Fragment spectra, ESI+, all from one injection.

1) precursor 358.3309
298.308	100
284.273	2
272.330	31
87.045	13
Ion formula probably C21H44NO3+. Retention time: 10.6 min.

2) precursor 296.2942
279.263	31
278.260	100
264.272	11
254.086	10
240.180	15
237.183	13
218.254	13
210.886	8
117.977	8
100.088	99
Ion formula probably C19H38NO+. Retention time: 10.9 min.

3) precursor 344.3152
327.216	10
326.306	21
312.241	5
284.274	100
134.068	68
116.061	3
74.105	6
Ion formula probably C20H42NO3+. A better scan would help confirm this. Retention time: 10.9 min.

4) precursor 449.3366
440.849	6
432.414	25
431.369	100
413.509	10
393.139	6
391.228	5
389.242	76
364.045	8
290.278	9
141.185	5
Ion formula probably C26H45N2O4+. A better scan would help confirm this. Some main peaks are unassigned, so the spectrum may be mixed. Retention time: 11.1 min.

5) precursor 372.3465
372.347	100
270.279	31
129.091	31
Composition C22H46NO3+; not identified further. A better scan would help confirm this. Retention time: 11.4 min.
Fragment ions: 372.347 C22H46NO3+ precursor | 270.279 C17H36NO+ | 129.091 C7H13O2+

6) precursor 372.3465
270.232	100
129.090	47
Ion formula probably C22H46NO3+. A better scan would help confirm this. Retention time: 11.4 min.

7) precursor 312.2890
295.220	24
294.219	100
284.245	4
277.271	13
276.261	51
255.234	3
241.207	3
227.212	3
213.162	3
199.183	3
Ion formula probably C19H38NO2+. Some main peaks are unassigned, so the spectrum may be mixed. Retention time: 11.4 min.

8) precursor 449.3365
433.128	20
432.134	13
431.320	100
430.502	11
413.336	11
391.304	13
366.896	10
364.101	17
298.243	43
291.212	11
Ion formula probably C26H45N2O4+. Retention time: 11.5 min.

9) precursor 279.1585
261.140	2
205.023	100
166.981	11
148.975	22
Ion formula probably C16H23O4+. A better scan would help confirm this. Some main peaks are unassigned, so the spectrum may be mixed. Retention time: 11.7 min.

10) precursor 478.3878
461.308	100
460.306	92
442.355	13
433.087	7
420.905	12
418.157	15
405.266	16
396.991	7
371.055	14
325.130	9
Ion formula probably C29H52NO4+. Some main peaks are unassigned, so the spectrum may be mixed. Retention time: 11.7 min.

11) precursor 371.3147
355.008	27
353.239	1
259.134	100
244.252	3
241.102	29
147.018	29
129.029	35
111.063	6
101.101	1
Composition C22H43O4+; not identified further. A better scan would help confirm this. Some main peaks are unassigned, so the spectrum may be mixed. Retention time: 11.8 min.

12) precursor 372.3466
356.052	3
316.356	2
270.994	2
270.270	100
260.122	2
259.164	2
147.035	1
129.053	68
Ion formula probably C22H46NO3+. A better scan would help confirm this. Some main peaks are unassigned, so the spectrum may be mixed. Retention time: 11.9 min.

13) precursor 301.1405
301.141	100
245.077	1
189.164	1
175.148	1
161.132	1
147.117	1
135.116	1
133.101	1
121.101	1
Likely formula C16H22O4 ([M+Na]+, ion C16H22NaO4+). Retention time: 11.9 min.
Chance of each structure for C16H22O4 [M+Na]+: Diisobutyl phthalate, CC(C)COC(=O)c1ccccc1C(=O)OCC(C)C: 22% | Dibutyl terephthalate, CCCCOC(=O)c1ccc(C(=O)OCCCC)cc1: 8% | other: 70%
Fragment ions: 301.141 C16H22NaO4+ precursor | 245.077 C12H14NaO4+ (loss of C4H8) | 189.164 C14H21+ | 175.148 C13H19+ | 161.132 C12H17+ | 147.117 C11H15+ | 135.116 C10H15+ | 133.101 C10H13+ | 121.101 C9H13+

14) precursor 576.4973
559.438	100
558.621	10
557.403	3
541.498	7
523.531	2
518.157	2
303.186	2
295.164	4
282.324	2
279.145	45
Ion formula probably C36H66NO4+. A better scan would help confirm this. Some main peaks are unassigned, so the spectrum may be mixed. Retention time: 12.1 min.

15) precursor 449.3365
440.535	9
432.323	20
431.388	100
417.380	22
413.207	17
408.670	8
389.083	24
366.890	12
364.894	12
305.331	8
Ion formula probably C26H45N2O4+. A better scan would help confirm this. Some main peaks are unassigned, so the spectrum may be mixed. Retention time: 12.1 min.

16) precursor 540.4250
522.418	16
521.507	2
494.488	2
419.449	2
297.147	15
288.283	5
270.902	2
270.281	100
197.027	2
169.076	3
Ion formula probably C31H58NO6+. A better scan would help confirm this. Retention time: 12.4 min.

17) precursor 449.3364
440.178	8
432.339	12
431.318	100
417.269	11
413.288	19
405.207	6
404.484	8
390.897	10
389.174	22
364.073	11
Ion formula probably C26H45N2O4+. Some main peaks are unassigned, so the spectrum may be mixed. Retention time: 12.8 min.

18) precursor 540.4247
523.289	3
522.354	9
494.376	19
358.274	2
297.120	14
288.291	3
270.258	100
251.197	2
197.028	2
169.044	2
Ion formula probably C31H58NO6+. A better scan would help confirm this. Some main peaks are unassigned, so the spectrum may be mixed. Retention time: 12.8 min.

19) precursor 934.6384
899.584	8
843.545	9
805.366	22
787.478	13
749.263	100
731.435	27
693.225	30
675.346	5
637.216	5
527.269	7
Ion formula probably C56H88NO10+. A better scan would help confirm this. Some main peaks are unassigned, so the spectrum may be mixed. Retention time: 13.0 min.

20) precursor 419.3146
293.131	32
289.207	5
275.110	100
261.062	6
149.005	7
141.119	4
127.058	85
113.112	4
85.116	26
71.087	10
Ion formula probably C26H43O4+. A better scan would help confirm this. Some main peaks are unassigned, so the spectrum may be mixed. Retention time: 13.1 min.

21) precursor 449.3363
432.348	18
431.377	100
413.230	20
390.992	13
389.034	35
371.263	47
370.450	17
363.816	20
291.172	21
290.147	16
Ion formula probably C26H45N2O4+. A better scan would help confirm this. Some main peaks are unassigned, so the spectrum may be mixed. Retention time: 13.2 min.

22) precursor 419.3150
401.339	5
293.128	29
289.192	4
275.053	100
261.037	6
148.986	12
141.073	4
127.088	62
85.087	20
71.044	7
Ion formula probably C26H43O4+. A better scan would help confirm this. Some main peaks are unassigned, so the spectrum may be mixed. Retention time: 13.5 min.

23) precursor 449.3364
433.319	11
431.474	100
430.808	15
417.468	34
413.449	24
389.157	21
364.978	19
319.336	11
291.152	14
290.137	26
Ion formula probably C26H45N2O4+. A better scan would help confirm this. Some main peaks are unassigned, so the spectrum may be mixed. Retention time: 13.6 min.

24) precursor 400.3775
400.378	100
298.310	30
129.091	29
Ion formula probably C24H50NO3+. Retention time: 13.9 min.
Fragment ions: 400.378 C24H50NO3+ precursor | 298.310 C19H40NO+ | 129.091 C7H13O2+

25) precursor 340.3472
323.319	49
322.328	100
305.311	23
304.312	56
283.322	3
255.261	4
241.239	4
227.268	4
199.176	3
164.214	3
Ion formula probably C22H44NO+. What was isolated is the M+2 isotope of that ion. Retention time: 13.9 min.

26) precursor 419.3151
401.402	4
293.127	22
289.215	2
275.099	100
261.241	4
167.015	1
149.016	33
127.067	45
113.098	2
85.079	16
Composition C26H43O4+; not identified further. A better scan would help confirm this. Some main peaks are unassigned, so the spectrum may be mixed. Retention time: 14.1 min.

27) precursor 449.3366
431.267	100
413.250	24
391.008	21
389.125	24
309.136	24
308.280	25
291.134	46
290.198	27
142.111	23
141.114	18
Ion formula probably C26H45N2O4+. A better scan would help confirm this. Retention time: 14.2 min.

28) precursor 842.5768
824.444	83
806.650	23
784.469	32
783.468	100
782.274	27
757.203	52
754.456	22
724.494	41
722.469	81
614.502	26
Ion formula probably C50H76N5O6+. This ion alone may not settle the call. Retention time: 14.3 min.

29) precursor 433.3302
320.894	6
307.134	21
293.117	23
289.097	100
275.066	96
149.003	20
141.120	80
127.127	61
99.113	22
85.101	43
Ion formula probably C27H45O4+. A better scan would help confirm this. Some main peaks are unassigned, so the spectrum may be mixed. Retention time: 14.6 min.

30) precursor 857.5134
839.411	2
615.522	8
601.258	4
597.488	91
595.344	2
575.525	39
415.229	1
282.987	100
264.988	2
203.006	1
Ion formula probably C43H79NaO13P+. A better scan would help confirm this. Retention time: 15.0 min.
Fragment ions: 597.488 C39H65O4+ | 575.525 C34H71O6+

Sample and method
Species: Homo sapiens
Study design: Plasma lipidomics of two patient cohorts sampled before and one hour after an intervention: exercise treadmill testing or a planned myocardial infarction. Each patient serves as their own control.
Material: plasma
Method: LC-MS positive mode, Orbitrap Velos, CSH column
Extract: modified Folch chloroform/methanol
Study: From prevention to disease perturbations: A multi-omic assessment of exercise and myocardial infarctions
